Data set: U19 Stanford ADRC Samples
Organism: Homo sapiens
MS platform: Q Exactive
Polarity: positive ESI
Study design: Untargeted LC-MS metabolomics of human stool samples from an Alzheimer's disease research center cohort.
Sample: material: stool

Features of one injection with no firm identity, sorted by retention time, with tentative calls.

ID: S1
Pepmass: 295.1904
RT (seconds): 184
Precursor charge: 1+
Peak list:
85.0650 | 238 "C5H9O+"; 93.0700 | 377 "C7H9+"; 95.0857 | 449 "C7H11+"; 99.0442 | 464 "C5H7O2+ (loss of C12H20O2)"; 107.0859 | 311 "C8H11+ (loss of C9H16O4)"; 109.0650 | 287 "C7H9O+ (loss of C10H18O3)"; 111.0807 | 237 "C7H11O+ (loss of C10H16O3)"; 119.0859 | 278 "C9H11+ (loss of C8H16O4)"; 123.0808 | 261 "C8H11O+ (loss of C9H16O3)"; 124.0760 | 1000
125.0601 | 303 "C7H9O2+ (loss of C10H18O2)"; 135.0808 | 294 "C9H11O+ (loss of C8H16O3)"; 137.0965 | 286 "C9H13O+ (loss of C8H14O3)"; 159.1171 | 316 "C12H15+ (loss of C5H12O4)"; 166.0866 | 326; 249.0919 | 253; 260.1285 | 239; 278.1381 | 308
Likely formula C17H26O4 ([M+H]+, ion C17H27O4+). This scan alone may not settle the call.

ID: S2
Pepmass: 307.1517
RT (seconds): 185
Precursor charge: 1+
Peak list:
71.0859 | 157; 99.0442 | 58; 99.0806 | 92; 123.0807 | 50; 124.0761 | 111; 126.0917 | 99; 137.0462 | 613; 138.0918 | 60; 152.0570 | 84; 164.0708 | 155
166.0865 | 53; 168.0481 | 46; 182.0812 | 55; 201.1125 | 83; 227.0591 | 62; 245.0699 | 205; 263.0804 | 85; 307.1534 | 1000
Best ion formula, uncertain: C15H24NaO5+.

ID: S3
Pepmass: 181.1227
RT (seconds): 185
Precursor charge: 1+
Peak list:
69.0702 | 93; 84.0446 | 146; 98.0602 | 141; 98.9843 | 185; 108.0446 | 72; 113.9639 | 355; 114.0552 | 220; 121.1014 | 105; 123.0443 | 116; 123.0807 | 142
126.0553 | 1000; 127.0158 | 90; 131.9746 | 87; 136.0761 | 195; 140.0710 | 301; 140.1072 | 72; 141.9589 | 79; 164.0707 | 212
Likely formula C11H16O2 ([M+H]+, ion C11H17O2+). Much of the strong signal is not assigned to this ion.

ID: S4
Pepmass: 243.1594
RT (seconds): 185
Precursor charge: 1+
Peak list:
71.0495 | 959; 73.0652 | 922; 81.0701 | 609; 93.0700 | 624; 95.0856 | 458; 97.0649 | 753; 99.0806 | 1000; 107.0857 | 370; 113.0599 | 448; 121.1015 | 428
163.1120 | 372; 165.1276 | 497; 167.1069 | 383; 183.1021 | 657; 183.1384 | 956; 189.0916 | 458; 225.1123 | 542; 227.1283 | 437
Losses from the precursor: C2H4O2 to 183.1384. By mass alone: 167.1069 C10H15O2+, 165.1276 C11H17O+, 121.1015 C9H13+, 113.0599 C6H9O2+, 107.0857 C8H11+, 99.0806 C6H11O+, 97.0649 C6H9O+, 95.0856 C7H11+, 93.0700 C7H9+, 81.0701 C6H9+, 73.0652 C4H9O+, 71.0495 C4H7O+. No confident formula. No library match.

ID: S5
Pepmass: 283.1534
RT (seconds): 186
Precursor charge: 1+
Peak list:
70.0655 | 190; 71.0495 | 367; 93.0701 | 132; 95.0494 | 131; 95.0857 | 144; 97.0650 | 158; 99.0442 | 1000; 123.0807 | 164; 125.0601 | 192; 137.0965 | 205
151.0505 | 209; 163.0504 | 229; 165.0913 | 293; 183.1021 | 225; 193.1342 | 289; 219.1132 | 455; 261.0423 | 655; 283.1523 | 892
Losses from the precursor: C6H10O4 to 137.0965. By mass alone: 165.0913 C10H13O2+, 137.0965 C9H13O+, 125.0601 C7H9O2+, 123.0807 C8H11O+, 99.0442 C5H7O2+, 97.0650 C6H9O+, 95.0857 C7H11+, 95.0494 C6H7O+, 93.0701 C7H9+, 71.0495 C4H7O+, 70.0655 C4H8N+. No confident formula. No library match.

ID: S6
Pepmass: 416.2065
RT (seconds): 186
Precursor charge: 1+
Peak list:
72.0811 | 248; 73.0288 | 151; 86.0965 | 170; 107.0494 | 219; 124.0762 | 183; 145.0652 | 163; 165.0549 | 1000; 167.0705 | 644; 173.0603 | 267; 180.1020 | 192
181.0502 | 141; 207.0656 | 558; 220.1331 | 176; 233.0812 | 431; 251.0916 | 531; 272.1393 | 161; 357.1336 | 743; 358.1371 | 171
Losses from the precursor: C3H9N to 357.1336. Candidate ion formulas, none certain: C23H30NO6+ (score 0.71, explains 92%). Under C23H30NO6+: fragments: 357.1336 C20H21O6+, 251.0916 C13H15O5+, 233.0812 C13H13O4+, 220.1331 C13H18NO2+, 207.0656 C11H11O4+, 181.0502 C9H9O4+, 180.1020 C10H14NO2+, 173.0603 C11H9O2+, 167.0705 C9H11O3+, 165.0549 C9H9O3+, 145.0652 C10H9O+, 124.0762 C7H10NO+, 107.0494 C7H7O+, 86.0965 C5H12N+, 73.0288 C3H5O2+, 72.0811 C4H10N+. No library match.

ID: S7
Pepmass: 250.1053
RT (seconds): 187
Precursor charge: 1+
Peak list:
81.0701 | 121 "C6H9+ (loss of C5H8NNaO4)"; 93.0700 | 176 "C7H9+ (loss of C4H8NNaO4)"; 95.0856 | 130 "C7H11+ (loss of C4H6NNaO4)"; 99.0442 | 115 "C5H7O2+ (loss of C6H10NNaO2)"; 107.0857 | 158 "C8H11+ (loss of C3H6NNaO4)"; 109.0650 | 118 "C7H9O+ (loss of C4H8NNaO3)"; 123.0806 | 102 "C8H11O+ (loss of C3H6NNaO3)"; 133.1017 | 180 "C10H13+ (loss of CH4NNaO4)"; 135.0806 | 114 "C9H11O+ (loss of C2H6NNaO3)"; 136.0373 | 265 "C5H7NNaO2+ (loss of C6H10O2)"
145.1014 | 94; 151.1120 | 105 "C10H15O+ (loss of CH2NNaO3)"; 163.1116 | 95 "C11H15O+ (loss of H2NNaO3)"; 191.1070 | 135; 205.1339 | 260; 229.0923 | 125; 233.1540 | 127; 250.1053 | 1000 "C11H17NNaO4+ (precursor)"
Likely formula C11H17NO4 ([M+Na]+, ion C11H17NNaO4+). Class: Carboxylic acids and derivatives. Another ion of the same compound would help confirm this.

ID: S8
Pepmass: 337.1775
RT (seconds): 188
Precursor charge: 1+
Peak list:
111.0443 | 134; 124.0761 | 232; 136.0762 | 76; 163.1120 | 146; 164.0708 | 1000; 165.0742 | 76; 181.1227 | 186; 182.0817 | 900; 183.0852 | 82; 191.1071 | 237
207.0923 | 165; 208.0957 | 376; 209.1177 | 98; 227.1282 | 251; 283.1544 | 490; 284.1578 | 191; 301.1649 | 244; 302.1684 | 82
By mass alone: 163.1120 C11H15O+, 136.0762 C8H10NO+, 124.0761 C7H10NO+, 111.0443 C6H7O2+. No confident formula. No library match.

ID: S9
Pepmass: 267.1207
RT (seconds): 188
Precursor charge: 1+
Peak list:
69.0339 | 39 "C4H5O+ (loss of C8H15NaO4)"; 99.0442 | 134 "C5H7O2+ (loss of C7H13NaO3)"; 109.0651 | 26 "C7H9O+ (loss of C5H11NaO4)"; 121.1015 | 28 "C9H13+ (loss of C3H7NaO5)"; 123.0807 | 44 "C8H11O+ (loss of C4H9NaO4)"; 125.0600 | 27 "C7H9O2+ (loss of C5H11NaO3)"; 127.0757 | 26 "C7H11O2+ (loss of C5H9NaO3)"; 149.0963 | 49 "C10H13O+ (loss of C2H7NaO4)"; 167.1069 | 29 "C10H15O2+ (loss of C2H5NaO3)"; 189.1278 | 42
191.1072 | 45 "C12H15O2+ (loss of H5NaO3)"; 207.1383 | 30; 209.1177 | 134 "C12H17O3+ (loss of H3NaO2)"; 221.1176 | 28; 231.1384 | 41; 245.0698 | 46; 249.1488 | 90; 267.1206 | 1000 "C12H20NaO5+ (precursor)"
Likely formula C12H20O5 ([M+Na]+, ion C12H20NaO5+).

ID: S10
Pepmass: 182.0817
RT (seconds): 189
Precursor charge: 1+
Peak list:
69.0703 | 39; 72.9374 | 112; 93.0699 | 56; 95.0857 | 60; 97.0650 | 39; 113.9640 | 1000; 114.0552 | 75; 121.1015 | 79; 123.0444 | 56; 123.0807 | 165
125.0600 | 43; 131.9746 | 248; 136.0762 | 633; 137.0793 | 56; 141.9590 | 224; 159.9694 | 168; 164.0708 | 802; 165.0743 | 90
Likely formula C9H11NO3 ([M+H]+, ion C9H12NO3+). Much of the strong signal is not assigned to this ion.

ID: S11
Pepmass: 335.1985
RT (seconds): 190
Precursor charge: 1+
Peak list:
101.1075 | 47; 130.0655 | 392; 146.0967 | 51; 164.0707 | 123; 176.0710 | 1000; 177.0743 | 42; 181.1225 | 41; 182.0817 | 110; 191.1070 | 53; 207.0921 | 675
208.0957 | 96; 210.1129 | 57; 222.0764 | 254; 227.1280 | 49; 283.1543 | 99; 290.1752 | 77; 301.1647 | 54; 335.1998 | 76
Best ion formula, uncertain: C19H23N6+.

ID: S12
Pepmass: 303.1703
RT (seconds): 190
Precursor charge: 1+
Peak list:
95.0856 | 25; 97.0649 | 20; 101.0599 | 85 "C5H9O2+"; 124.0760 | 218 "C7H10NO+ (loss of C10H13NO2)"; 138.0919 | 41 "C8H12NO+ (loss of C9H11NO2)"; 163.1118 | 26; 180.1023 | 1000 "C10H14NO2+ (loss of C7H9NO)"; 181.1057 | 100; 181.1224 | 24; 209.1176 | 44 "C12H17O3+ (loss of C5H6N2)"
245.1282 | 25; 249.1490 | 31; 249.1853 | 28; 257.1283 | 28; 267.1594 | 62; 287.1392 | 67 "C16H19N2O3+ (loss of CH4)"; 303.1707 | 43 "C17H23N2O3+ (precursor)"
Best ion formula, uncertain: C17H23N2O3+.

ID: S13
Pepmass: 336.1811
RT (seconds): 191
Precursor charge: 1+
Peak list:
95.0494 | 75 "C6H7O+"; 101.1075 | 72; 124.0760 | 67 "C7H10NO+"; 130.0655 | 360 "C9H8N+"; 164.0708 | 330 "C9H10NO2+ (loss of C9H16O3)"; 176.0710 | 1000 "C10H10NO2+ (loss of C8H16O3)"; 177.0743 | 90; 181.1229 | 71 "C11H17O2+ (loss of C7H9NO3)"; 182.0816 | 291 "C9H12NO3+ (loss of C9H14O2)"; 191.1071 | 61 "C12H15O2+ (loss of C6H11NO3)"
207.0922 | 775; 208.0956 | 226; 222.0764 | 229 "C11H12NO4+ (loss of C7H14O)"; 227.1279 | 81 "C12H19O4+ (loss of C6H7NO)"; 277.1055 | 69; 283.1542 | 175 "C15H23O5+ (loss of C3H3N)"; 290.1750 | 87 "C17H24NO3+ (loss of CH2O2)"; 301.1646 | 66
Best ion formula, uncertain: C18H26NO5+.
Candidates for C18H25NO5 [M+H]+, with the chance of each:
  18% Senecionine, CC=C1CC(C)C(C)(O)C(=O)OCC2=CCN3CCC(OC1=O)C23
  82% none of these

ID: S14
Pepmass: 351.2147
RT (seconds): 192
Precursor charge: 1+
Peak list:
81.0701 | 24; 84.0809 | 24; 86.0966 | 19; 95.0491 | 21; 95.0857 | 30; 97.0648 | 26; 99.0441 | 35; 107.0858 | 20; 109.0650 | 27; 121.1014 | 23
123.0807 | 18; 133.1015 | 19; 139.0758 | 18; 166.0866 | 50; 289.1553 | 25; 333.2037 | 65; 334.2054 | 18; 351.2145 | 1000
Losses from the precursor: H2O to 333.2037. By mass alone: 139.0758 C8H11O2+, 133.1015 C10H13+, 123.0807 C8H11O+, 121.1014 C9H13+, 109.0650 C7H9O+, 107.0858 C8H11+, 99.0441 C5H7O2+, 97.0648 C6H9O+, 95.0857 C7H11+, 95.0491 C6H7O+, 86.0966 C5H12N+, 84.0809 C5H10N+, 81.0701 C6H9+. No confident formula. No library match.

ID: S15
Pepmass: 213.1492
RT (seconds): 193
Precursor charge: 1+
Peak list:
79.0545 | 92 "C6H7+ (loss of C6H14O3)"; 81.0701 | 178 "C6H9+ (loss of C6H12O3)"; 83.0858 | 77 "C6H11+ (loss of C6H10O3)"; 93.0701 | 212 "C7H9+ (loss of C5H12O3)"; 95.0856 | 70 "C7H11+ (loss of C5H10O3)"; 105.0338 | 460 "C7H5O+ (loss of C5H16O2)"; 106.0371 | 551; 107.0857 | 201 "C8H11+ (loss of C4H10O3)"; 121.1015 | 329 "C9H13+ (loss of C3H8O3)"; 126.0917 | 101
131.0860 | 324 "C10H11+ (loss of C2H10O3)"; 149.0601 | 356; 149.0965 | 860 "C10H13O+ (loss of C2H8O2)"; 150.0633 | 1000; 150.0997 | 96; 151.0653 | 133; 167.1070 | 107 "C10H15O2+ (loss of C2H6O)"; 195.1022 | 88
Best ion formula, uncertain: C12H21O3+. The call may need more than this one scan.

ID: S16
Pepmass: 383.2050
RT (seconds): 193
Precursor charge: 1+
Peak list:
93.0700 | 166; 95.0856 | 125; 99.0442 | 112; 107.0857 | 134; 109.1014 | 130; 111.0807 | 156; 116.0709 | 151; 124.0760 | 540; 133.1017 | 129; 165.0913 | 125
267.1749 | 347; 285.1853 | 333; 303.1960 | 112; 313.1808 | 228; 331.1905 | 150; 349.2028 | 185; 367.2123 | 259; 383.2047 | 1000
By mass alone: 165.0913 C10H13O2+, 133.1017 C10H13+, 124.0760 C7H10NO+, 116.0709 C5H10NO2+, 111.0807 C7H11O+, 109.1014 C8H13+, 107.0857 C8H11+, 99.0442 C5H7O2+, 95.0856 C7H11+, 93.0700 C7H9+. No confident formula. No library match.

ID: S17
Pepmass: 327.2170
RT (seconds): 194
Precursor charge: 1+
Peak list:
59.0497 | 1000 "C3H7O+"; 71.0495 | 168 "C4H7O+"; 81.0701 | 168 "C6H9+"; 85.0650 | 156 "C5H9O+"; 93.0701 | 262 "C7H9+"; 95.0856 | 167 "C7H11+"; 99.0442 | 233 "C5H7O2+"; 105.0701 | 153 "C8H9+"; 107.0857 | 391 "C8H11+"; 109.0651 | 183 "C7H9O+"
109.1015 | 162 "C8H13+"; 121.1015 | 181 "C9H13+"; 123.0806 | 165 "C8H11O+"; 125.0964 | 368 "C8H13O+"; 133.1015 | 150 "C10H13+ (loss of C8H18O5)"; 137.0966 | 190 "C9H13O+ (loss of C9H18O4)"; 149.0964 | 190 "C10H13O+ (loss of C8H18O4)"; 291.1231 | 229
Likely formula C18H30O5 ([M+H]+, ion C18H31O5+).

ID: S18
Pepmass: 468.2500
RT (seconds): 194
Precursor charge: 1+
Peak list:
89.0599 | 22; 110.0715 | 114 "C5H8N3+"; 156.0770 | 169 "C6H10N3O2+"; 180.1022 | 30; 207.0924 | 26; 271.1440 | 37; 285.1599 | 127 "C17H21N2O2+ (loss of C9H13NO3)"; 286.1642 | 23; 343.1656 | 160 "C19H23N2O4+ (loss of C7H11NO)"; 344.1736 | 1000 "C19H24N2O4+•"
345.1771 | 213; 468.2498 | 164 "C26H34N3O5+ (precursor)"
Best ion formula, uncertain: C26H34N3O5+. This scan alone may not settle the call.

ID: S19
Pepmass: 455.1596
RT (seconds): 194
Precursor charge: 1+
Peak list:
141.0218 | 28; 180.0811 | 81 "C13H10N+"; 190.0656 | 43 "C14H8N+"; 192.0813 | 53 "C14H10N+"; 206.0844 | 58; 207.0922 | 1000 "C14H11N2+"; 208.0956 | 124; 235.0981 | 249 "C14H11N4+"; 236.1016 | 29; 258.1029 | 37
259.0871 | 23; 294.1029 | 80 "C20H12N3+ (loss of C2H12ClN3O3)"; 303.1236 | 20; 311.1294 | 73 "C20H15N4+ (loss of C2H9ClN2O3)"; 347.1063 | 89 "C20H16ClN4+ (loss of C2H8N2O3)"; 375.1124 | 117 "C20H16ClN6+ (loss of C2H8O3)"; 376.1159 | 24; 377.1098 | 21
Likely formula C22H23ClN6O3 ([M+H]+, ion C22H24ClN6O3+). Class: Azoles.
Candidates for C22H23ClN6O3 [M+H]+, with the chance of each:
  17% CC(O)CC(O)c1nc(Cl)c(CO)n1Cc1ccc(-c2ccccc2-c2nn[nH]n2)cc1 (in silico)
  83% none of these

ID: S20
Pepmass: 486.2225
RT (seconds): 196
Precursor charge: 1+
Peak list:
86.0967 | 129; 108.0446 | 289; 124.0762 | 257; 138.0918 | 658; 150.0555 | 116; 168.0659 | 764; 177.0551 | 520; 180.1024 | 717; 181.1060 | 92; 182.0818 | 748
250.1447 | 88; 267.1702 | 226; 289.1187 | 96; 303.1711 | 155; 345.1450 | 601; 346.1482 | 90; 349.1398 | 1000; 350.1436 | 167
By mass alone: 168.0659 C8H10NO3+, 138.0918 C8H12NO+, 124.0762 C7H10NO+, 108.0446 C6H6NO+, 86.0967 C5H12N+. No confident formula. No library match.

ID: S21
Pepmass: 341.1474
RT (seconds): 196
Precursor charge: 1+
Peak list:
86.0966 | 64 "C5H12N+"; 107.0493 | 66 "C7H7O+"; 111.0807 | 115 "C7H11O+"; 119.0858 | 215 "C9H11+"; 126.0916 | 92 "C7H12NO+"; 130.0657 | 87 "C9H8N+"; 135.1172 | 71 "C10H15+"; 163.1119 | 115 "C11H15O+ (loss of C6H7N2NaO3)"; 176.0711 | 96 "C10H10NO2+ (loss of C7H12NNaO2)"; 184.0432 | 193
191.1070 | 396 "C12H15O2+ (loss of C5H7N2NaO2)"; 192.1100 | 75; 202.0844 | 161 "C10H13NNaO2+ (loss of C7H9NO2)"; 217.0713 | 538 "C10H12NNaO3+•"; 218.0746 | 61; 322.2016 | 361; 323.2049 | 205; 341.1471 | 1000 "C17H22N2NaO4+ (precursor)"
Best ion formula, uncertain: C17H22N2NaO4+. This scan alone may not settle the call.

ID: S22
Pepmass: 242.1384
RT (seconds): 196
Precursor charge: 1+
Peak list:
81.0701 | 188 "C6H9+ (loss of C6H11NO4)"; 83.0494 | 153 "C5H7O+ (loss of C7H13NO3)"; 95.0857 | 216 "C7H11+ (loss of C5H9NO4)"; 99.0443 | 133 "C5H7O2+ (loss of C7H13NO2)"; 101.0598 | 131 "C5H9O2+ (loss of C7H11NO2)"; 111.0807 | 133 "C7H11O+ (loss of C5H9NO3)"; 121.1015 | 161 "C9H13+ (loss of C3H7NO4)"; 123.0807 | 129 "C8H11O+ (loss of C4H9NO3)"; 123.1171 | 151 "C9H15+ (loss of C3H5NO4)"; 125.0963 | 158 "C8H13O+ (loss of C4H7NO3)"
143.1073 | 195 "C8H15O2+ (loss of C4H5NO2)"; 163.1120 | 135 "C11H15O+ (loss of CH5NO3)"; 168.1384 | 203 "C10H18NO+ (loss of C2H2O3)"; 196.1338 | 1000 "C11H18NO2+ (loss of CH2O2)"; 197.1376 | 132; 207.1385 | 162; 225.1488 | 156; 242.1386 | 249 "C12H20NO4+ (precursor)"
Likely formula C12H19NO4 ([M+H]+, ion C12H20NO4+).
Candidates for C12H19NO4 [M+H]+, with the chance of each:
  7% CCC(C)(C)C(=O)C(=O)N1CCCC1C(=O)O
  4% CCCCCCC(=O)N1C(=O)CCC1C(=O)O (in silico)
  89% none of these

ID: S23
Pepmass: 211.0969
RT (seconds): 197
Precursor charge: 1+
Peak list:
105.0337 | 559 "C7H5O+ (loss of C4H10O3)"; 106.0370 | 43; 149.0600 | 1000 "C9H9O2+ (loss of C2H6O2)"; 150.0633 | 102
Tentatively 2-(2-Hydroxyethoxy)ethyl benzoate, O=C(OCCOCCO)c1ccccc1 or a related isomer (C11H14O4, [M+H]+). Class: Benzene and substituted derivatives.
Candidates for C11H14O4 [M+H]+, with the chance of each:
  44% 2-(2-Hydroxyethoxy)ethyl benzoate, O=C(OCCOCCO)c1ccccc1
  56% none of these

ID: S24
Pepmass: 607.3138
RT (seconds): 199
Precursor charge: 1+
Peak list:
86.0967 | 43 "C5H12N+"; 89.0598 | 28; 166.0864 | 60 "C9H12NO2+"; 180.1023 | 83 "C10H14NO2+"; 206.1181 | 47 "C12H16NO2+"; 299.1394 | 46 "C17H19N2O3+"; 301.1545 | 29; 303.1713 | 32; 331.1653 | 142 "C18H23N2O4+"; 341.1491 | 44
358.1528 | 160 "C19H22N2O5+•"; 359.1605 | 1000 "C19H23N2O5+"; 360.1636 | 199; 464.2174 | 55 "C26H30N3O5+ (loss of C7H13NO2)"; 465.2234 | 43; 466.2332 | 46 "C26H32N3O5+ (loss of C7H11NO2)"; 482.2289 | 44 "C26H32N3O6+ (loss of C7H11NO)"; 483.2344 | 41
Likely formula C33H42N4O7 ([M+H]+, ion C33H43N4O7+). Class: Tetrapyrroles and derivatives.

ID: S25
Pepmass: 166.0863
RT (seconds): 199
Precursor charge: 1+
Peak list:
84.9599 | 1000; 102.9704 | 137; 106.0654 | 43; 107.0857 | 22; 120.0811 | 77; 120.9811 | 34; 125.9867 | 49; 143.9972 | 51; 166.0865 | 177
Ion formula C9H12NO2+; adduct and structure open. Much of the strong signal is not assigned to this ion.
